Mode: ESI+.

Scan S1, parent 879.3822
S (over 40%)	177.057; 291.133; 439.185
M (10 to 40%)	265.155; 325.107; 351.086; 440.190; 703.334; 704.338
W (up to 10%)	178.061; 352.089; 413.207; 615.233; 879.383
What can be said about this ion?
Tentative composition C48H55N4O12+. It comes off at 4.4 min.
Peak formulas, by exact mass: 177.057 = C10H9O3+; 265.155 = C14H21N2O3+; 615.233 = C29H35N4O11+; 879.383 = C48H55N4O12+ precursor

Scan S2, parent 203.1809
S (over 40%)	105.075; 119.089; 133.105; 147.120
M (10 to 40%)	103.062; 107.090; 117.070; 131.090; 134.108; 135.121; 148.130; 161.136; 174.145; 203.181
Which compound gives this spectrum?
Composition C15H23+; not identified further. Much of the strong signal is not assigned to this ion. It comes off at 4.8 min.

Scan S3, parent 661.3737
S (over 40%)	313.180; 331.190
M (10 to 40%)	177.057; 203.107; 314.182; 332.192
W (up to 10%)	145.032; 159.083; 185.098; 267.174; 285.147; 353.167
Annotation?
Tentative composition C40H53O8+. This ion alone may not settle the call. It comes off at 4.6 min.
Peak formulas, by exact mass: 203.107 = C13H15O2+; 313.180 = C20H25O3+; 331.190 = C20H27O4+

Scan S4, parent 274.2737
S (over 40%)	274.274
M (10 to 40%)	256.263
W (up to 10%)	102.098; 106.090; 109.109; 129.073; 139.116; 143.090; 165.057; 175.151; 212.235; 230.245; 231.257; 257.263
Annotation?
Ion C16H36NO2+, likely [M+H]+ of C16H35NO2; structure open. It comes off at 4.9 min.

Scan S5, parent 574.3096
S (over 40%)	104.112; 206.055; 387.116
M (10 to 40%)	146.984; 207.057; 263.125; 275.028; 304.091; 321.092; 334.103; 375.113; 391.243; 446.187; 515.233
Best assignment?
Tentative composition C26H50NNaO9P+. It comes off at 5.1 min.

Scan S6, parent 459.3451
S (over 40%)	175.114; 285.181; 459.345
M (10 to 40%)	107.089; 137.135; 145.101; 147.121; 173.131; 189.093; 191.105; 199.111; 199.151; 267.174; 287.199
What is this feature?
Small ions: 145.101 C11H13+. It comes off at 4.9 min.

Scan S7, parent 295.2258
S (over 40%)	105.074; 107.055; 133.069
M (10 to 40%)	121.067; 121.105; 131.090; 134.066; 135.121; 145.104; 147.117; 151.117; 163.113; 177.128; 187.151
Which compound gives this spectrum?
Ion C18H31O3+, likely [M+H]+ of C18H30O3; structure open. Much of the strong signal is not assigned to this ion. It comes off at 5.1 min.

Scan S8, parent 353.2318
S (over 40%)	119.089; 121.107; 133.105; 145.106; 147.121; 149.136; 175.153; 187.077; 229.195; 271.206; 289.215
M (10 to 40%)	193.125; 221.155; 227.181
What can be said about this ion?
Tentative composition C20H33O5+. This ion alone may not settle the call. Much of the strong signal is not assigned to this ion. It comes off at 4.7 min.

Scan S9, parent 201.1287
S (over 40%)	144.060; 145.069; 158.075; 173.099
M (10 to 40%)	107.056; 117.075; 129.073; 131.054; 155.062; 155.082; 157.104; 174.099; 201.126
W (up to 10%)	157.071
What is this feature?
Mass differences fit C2H4 to 173.099. It comes off at 5.1 min.

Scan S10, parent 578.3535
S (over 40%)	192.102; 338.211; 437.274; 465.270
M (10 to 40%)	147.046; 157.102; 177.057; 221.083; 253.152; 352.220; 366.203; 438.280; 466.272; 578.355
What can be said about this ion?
Likely destruxin A, C=CCC1OC(=O)CCNC(=O)C(C)N(C)C(=O)C(C(C)C)N(C)C(=O)C(C(C)CC)NC(=O)C2CCCN2C1=O or a close isomer (C29H47N5O7, [M+H]+). Likely class: Peptidomimetics. It comes off at 4.7 min.
Peak formulas, by exact mass: 157.102 = C12H13+; 177.057 = C13H7N+•; 192.102 = C11H14NO2+; 253.152 = C8H21N4O5+; 352.220 = C13H30N5O6+; 465.270 = C23H37N4O6+; 578.355 = C29H48N5O7+ precursor

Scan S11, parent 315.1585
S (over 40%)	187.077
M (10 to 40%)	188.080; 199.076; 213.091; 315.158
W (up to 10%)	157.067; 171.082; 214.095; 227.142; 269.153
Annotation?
Tentatively CC(=O)c1ccc2c(c1)C(=O)CC1C(C)(C(=O)O)CCCC21C (C19H22O4, [M+H]+). Likely class: Prenol lipids. It comes off at 4.7 min.
Peak formulas, by exact mass: 171.082 = C12H11O+; 187.077 = C12H11O2+; 199.076 = C13H11O2+; 213.091 = C14H13O2+; 269.153 = C18H21O2+; 315.158 = C19H23O4+ precursor
Ranked candidates for C19H22O4 [M+H]+: CC(=O)c1ccc2c(c1)C(=O)CC1C(C)(C(=O)O)CCCC21C (60%); not listed (40%)

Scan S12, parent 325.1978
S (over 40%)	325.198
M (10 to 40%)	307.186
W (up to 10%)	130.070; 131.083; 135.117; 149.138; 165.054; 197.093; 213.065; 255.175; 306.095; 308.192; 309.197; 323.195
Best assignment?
Tentative composition C16H30NaO5+. It comes off at 4.5 min.

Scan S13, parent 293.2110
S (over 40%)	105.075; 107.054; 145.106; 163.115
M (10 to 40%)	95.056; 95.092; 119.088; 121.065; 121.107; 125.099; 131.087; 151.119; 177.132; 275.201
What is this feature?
Composition C18H29O3+; not identified further. This scan alone may not settle the call. Much of the strong signal is not assigned to this ion. It comes off at 5.1 min.

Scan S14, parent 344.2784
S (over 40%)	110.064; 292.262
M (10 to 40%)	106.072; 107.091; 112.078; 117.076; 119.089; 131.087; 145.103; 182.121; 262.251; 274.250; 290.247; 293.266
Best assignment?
Tentative composition C19H38NO4+. This scan alone may not settle the call. It comes off at 4.9 min.

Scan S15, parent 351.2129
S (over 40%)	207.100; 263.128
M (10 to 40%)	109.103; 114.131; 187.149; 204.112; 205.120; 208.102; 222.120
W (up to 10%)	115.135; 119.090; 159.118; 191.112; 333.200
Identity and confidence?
Ion C18H32NaO5+, likely [M+Na]+ of C18H32O5; structure open. This scan alone may not settle the call. It comes off at 5.2 min.
Peak formulas, by exact mass: 159.118 = C12H15+; 187.149 = C14H19+; 205.120 = C11H18NaO2+; 207.100 = C10H16NaO3+; 263.128 = C13H20NaO4+

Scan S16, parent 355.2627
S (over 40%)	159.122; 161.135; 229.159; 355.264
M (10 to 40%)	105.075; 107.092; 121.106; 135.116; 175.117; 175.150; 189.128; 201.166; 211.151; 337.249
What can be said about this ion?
Composition C24H35O2+; not identified further. Much of the strong signal is not assigned to this ion. It comes off at 4.9 min.

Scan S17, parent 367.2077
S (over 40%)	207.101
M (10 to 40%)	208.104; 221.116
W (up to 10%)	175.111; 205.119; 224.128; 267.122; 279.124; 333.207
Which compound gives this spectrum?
A weak lead: FA 18:2;O4, C18H32O6, [M+Na]+. It comes off at 5.3 min.
Peak formulas, by exact mass: 175.111 = C10H16NaO+; 207.101 = C10H16NaO3+; 221.116 = C11H18NaO3+; 267.122 = C12H20NaO5+

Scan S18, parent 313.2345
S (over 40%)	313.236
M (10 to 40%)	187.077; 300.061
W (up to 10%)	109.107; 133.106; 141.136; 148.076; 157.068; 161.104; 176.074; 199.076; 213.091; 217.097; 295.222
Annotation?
No confident match or formula. It comes off at 4.8 min.

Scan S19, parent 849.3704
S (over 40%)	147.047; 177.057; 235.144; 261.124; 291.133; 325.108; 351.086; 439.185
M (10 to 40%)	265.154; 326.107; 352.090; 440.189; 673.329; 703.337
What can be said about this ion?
Ion C47H53N4O11+, likely [M+H]+ of C47H52N4O11; structure open. It comes off at 4.4 min.
Peak formulas, by exact mass: 235.144 = C13H19N2O2+; 261.124 = C14H17N2O3+; 265.154 = C14H21N2O3+; 325.108 = C19H17O5+

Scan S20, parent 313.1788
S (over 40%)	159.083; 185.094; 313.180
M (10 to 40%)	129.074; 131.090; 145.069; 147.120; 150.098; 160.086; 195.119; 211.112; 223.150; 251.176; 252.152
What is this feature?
Tentative composition C20H25O3+. Much of the strong signal is not assigned to this ion. It comes off at 4.6 min.

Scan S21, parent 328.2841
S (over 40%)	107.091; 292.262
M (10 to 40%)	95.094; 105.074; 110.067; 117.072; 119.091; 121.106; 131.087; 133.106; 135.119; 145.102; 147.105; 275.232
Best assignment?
Composition C19H38NO3+; not identified further. Much of the strong signal is not assigned to this ion. It comes off at 4.9 min.

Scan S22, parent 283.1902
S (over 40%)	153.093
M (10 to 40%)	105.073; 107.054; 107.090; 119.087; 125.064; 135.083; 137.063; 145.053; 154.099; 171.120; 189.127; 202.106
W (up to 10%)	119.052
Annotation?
Composition C16H27O4+; not identified further. Much of the strong signal is not assigned to this ion. It comes off at 4.4 min.

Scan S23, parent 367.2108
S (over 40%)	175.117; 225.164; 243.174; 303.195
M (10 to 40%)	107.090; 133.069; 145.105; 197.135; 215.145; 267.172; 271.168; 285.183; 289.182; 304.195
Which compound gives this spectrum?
Composition C20H31O6+; not identified further. This scan alone may not settle the call. It comes off at 4.3 min.

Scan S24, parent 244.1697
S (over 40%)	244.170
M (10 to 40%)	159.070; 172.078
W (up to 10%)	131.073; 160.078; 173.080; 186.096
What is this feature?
Composition C16H22NO+; not identified further. This scan alone may not settle the call. It comes off at 4.8 min.

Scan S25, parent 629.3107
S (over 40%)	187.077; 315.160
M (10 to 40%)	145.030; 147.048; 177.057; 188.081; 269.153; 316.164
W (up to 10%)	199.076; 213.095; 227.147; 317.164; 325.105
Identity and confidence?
Tentative composition C38H45O8+. This ion alone may not settle the call. It comes off at 4.7 min.
Peak formulas, by exact mass: 177.057 = C10H9O3+; 187.077 = C12H11O2+; 199.076 = C13H11O2+; 315.160 = C19H23O4+

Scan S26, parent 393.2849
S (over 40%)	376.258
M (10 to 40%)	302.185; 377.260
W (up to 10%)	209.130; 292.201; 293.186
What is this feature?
Tentative composition C21H37N4O3+. This ion alone may not settle the call. It comes off at 5.2 min.

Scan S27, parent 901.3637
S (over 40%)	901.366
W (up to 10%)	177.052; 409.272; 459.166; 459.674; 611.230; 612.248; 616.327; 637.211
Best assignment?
Tentative composition C48H54N4NaO12+. This ion alone may not settle the call. It comes off at 4.3 min.

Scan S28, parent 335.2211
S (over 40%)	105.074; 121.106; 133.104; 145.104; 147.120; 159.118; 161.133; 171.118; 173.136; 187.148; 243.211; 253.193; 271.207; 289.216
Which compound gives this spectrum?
Composition C20H31O4+; not identified further. This scan alone may not settle the call. It comes off at 4.3 min.

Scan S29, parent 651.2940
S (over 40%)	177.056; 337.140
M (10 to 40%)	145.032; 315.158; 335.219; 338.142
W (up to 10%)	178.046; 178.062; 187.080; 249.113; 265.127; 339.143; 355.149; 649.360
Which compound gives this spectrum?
Composition C38H44NaO8+; not identified further. This ion alone may not settle the call. It comes off at 4.7 min.

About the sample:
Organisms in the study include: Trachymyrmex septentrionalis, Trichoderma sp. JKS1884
Mass spectrometer: maXis
Extract: dichloromethane:methanol 2:1
Material: fungus garden
Time: day 4
Treatment: Trichoderma sp. JKS1884
Title: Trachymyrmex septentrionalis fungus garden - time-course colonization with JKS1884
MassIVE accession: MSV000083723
